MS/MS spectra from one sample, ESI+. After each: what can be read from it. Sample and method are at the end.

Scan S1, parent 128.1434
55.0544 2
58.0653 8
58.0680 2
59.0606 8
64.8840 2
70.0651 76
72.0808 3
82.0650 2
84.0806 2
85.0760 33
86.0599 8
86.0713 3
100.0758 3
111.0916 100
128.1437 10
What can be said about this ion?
Ion C8H18N+, likely [M+H]+ of C8H17N; structure open. Much of the strong signal is not assigned to this ion. It comes off at 9.5 min.

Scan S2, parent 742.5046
57.9238 3
59.0494 20 C3H7O+
60.0809 5 C3H10N+
73.0282 5 C3H5O2+
85.0648 4
86.0963 29 C5H12N+
87.0438 4 C4H7O2+
89.0596 25
91.0627 5
101.0597 5 C5H9O2+
101.0956 4
103.0758 6 C5H11O2+
124.9996 20 C2H6O4P+
133.0859 11
147.1015 4 C7H15O3+
159.0969 4
184.0733 100 C5H15NO4P+
379.9915 4
484.1247 4
515.9114 4
523.8982 4
742.4976 11 precursor
Best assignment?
A weak lead: PC 32:4;O, C40H72NO9P, [M+H]+. It comes off at 9.2 min.

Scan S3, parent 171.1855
55.0544 6 C4H7+ (loss of C6H16N2)
59.8953 2
60.9586 2
72.0443 21
72.0807 10 C4H10N+ (loss of C6H13N)
80.0339 2
83.0854 6 C6H11+ (loss of C4H12N2)
89.0709 21
91.0943 2
100.1120 100 C6H14N+ (loss of C4H9N)
128.1432 7 C8H18N+ (loss of C2H5N)
130.1590 4
171.1855 5 precursor
Best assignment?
Ion C10H23N2+, likely [M+H]+ of C10H22N2; structure open. It comes off at 9.5 min.

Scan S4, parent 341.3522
57.0701 31 C4H9+
64.0242 1
71.0855 24 C5H11+
85.1011 5 C6H13+
109.8868 1
130.1590 22 C8H20N+
186.2212 14 C12H28N+ (loss of C9H17NO)
197.1756 1
341.3521 100 precursor
Annotation?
[M+H]+ of C21H44N2O; a weak lead is 1-dodecyl-3-octylurea, CCCCCCCCCCCCNC(=O)NCCCCCCCC or something close to it. Likely class: Organic carbonic acids and derivatives. It comes off at 9.1 min.
Structure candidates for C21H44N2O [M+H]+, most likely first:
  0.56 1-dodecyl-3-octylurea, CCCCCCCCCCCCNC(=O)NCCCCCCCC
  0.44 not listed

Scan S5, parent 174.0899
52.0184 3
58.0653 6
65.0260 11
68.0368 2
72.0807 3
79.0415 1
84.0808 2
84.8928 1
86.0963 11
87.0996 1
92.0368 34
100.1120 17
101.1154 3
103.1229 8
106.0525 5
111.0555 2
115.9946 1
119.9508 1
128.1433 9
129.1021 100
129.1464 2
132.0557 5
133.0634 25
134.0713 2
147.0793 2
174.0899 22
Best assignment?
Small ions: 100.1120 C6H14N+, 86.0963 C5H12N+, 58.0653 C3H8N+. No confident formula. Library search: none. It comes off at 9.6 min.

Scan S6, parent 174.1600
52.0698 1
58.0653 7 C3H8N+ (loss of C5H12N2O)
65.0260 6
68.0370 2
72.0807 2
77.0550 1
84.0809 2
86.0962 9 C5H12N+ (loss of C3H8N2O)
87.0555 1
92.0368 30
100.1119 6 C6H14N+ (loss of C2H6N2O)
101.1156 4
103.1229 7 C5H15N2+ (loss of C3H5NO)
106.0526 5
111.0549 2
128.1432 2
129.1021 100 C6H13N2O+ (loss of C2H7N)
129.1471 2
132.0557 5
133.0633 21
134.0712 2
147.0792 2
174.1594 7 precursor
What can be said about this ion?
Ion formula probably C8H20N3O+. It comes off at 9.7 min.

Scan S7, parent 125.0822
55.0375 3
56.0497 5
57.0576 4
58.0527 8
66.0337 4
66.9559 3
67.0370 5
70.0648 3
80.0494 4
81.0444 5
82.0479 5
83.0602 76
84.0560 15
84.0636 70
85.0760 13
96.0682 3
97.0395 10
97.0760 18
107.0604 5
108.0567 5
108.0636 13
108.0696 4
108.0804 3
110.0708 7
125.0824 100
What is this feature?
Small ions: 110.0708 C5H8N3+, 97.0760 C5H9N2+, 84.0560 C3H6N3+, 83.0602 C4H7N2+, 81.0444 C4H5N2+, 80.0494 C5H6N+, 66.0337 C4H4N+, 56.0497 C3H6N+. No confident formula. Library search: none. It comes off at 9.7 min.

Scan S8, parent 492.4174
60.0811 23 C3H10N+
71.0730 15
86.0964 100 C5H12N+
98.9841 14 H4O4P+
124.9997 59 C2H6O4P+
184.0733 23 C5H15NO4P+
327.0386 7
492.4160 91 precursor
Which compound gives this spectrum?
The ion is C27H59NO4P+. It comes off at 9.1 min.
Structure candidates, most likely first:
  0.30 2-[docosoxy(hydroxy)phosphoryl]oxyethyl-trimethylazanium, CCCCCCCCCCCCCCCCCCCCCCOP(=O)(O)OCC[N+](C)(C)C as [M]+
  0.03 CC(C)CCCC(C)CCCC(C)CCCC(C)CCCCOP(=O)([O-])OCC[N+](C)(C)C as [M+H]+ (in silico)
  0.03 CCCCCCC(C)CCCCCCCCCCCCCCOP(=O)([O-])OCC[N+](C)(C)C as [M+H]+ (in silico)
  0.64 not listed

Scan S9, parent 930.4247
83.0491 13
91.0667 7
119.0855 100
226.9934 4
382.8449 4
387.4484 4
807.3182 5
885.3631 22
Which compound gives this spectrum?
Small ions: 119.0855 C9H11+, 83.0491 C5H7O+. No confident formula. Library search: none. It comes off at 9.2 min.

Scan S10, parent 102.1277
57.0701 7 C4H9+ (loss of C2H7N)
58.0653 9 C3H8N+ (loss of C3H8)
59.0731 2
60.0807 1 C3H10N+ (loss of C3H6)
72.0807 2 C4H10N+ (loss of C2H6)
74.0963 13 C4H12N+ (loss of C2H4)
84.0811 1
102.1276 100 precursor
What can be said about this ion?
[M+H]+ of C6H15N, probably Triethylamine, CCN(CC)CC. Likely class: Organonitrogen compounds. It comes off at 9.5 min.
Structure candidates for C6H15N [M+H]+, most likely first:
  0.76 Triethylamine, CCN(CC)CC
  0.24 not listed

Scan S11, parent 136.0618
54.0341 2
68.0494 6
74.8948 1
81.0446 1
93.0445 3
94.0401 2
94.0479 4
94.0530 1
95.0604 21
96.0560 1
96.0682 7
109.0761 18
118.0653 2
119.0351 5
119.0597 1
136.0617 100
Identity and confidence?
The ion is C5H6N5+. It comes off at 9.4 min.

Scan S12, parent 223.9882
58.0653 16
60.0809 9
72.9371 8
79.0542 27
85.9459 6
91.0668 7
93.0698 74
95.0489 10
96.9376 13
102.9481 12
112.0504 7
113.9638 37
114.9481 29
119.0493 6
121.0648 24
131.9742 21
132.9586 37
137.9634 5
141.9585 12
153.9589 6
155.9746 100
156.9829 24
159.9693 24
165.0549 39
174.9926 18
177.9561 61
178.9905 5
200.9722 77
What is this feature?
Likely inorganic or metal-containing ion. It comes off at 9.0 min.

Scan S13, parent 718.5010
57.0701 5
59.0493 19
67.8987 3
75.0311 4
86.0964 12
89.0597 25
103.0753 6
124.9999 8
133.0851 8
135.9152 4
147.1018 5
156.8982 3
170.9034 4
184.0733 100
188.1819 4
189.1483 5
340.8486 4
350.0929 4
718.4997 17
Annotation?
Formula candidates: C38H73NO9P+ (73% of fragment height). If right, neutral C38H72NO9P, [M+H]+. If C38H73NO9P+: fragments: 189.1483 C10H21O3+, 184.0733 C5H15NO4P+, 147.1018 C7H15O3+, 124.9999 C2H6O4P+, 103.0753 C5H11O2+, 86.0964 C5H12N+, 59.0493 C3H7O+, 57.0701 C4H9+. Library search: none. It comes off at 9.2 min.

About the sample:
Source: Mus musculus
Mass spectrometer: Q Exactive
Material: blood serum
Extract: 70% methanol
Genotype: wild type
Study: BAAT knockout mouse metabolome
MassIVE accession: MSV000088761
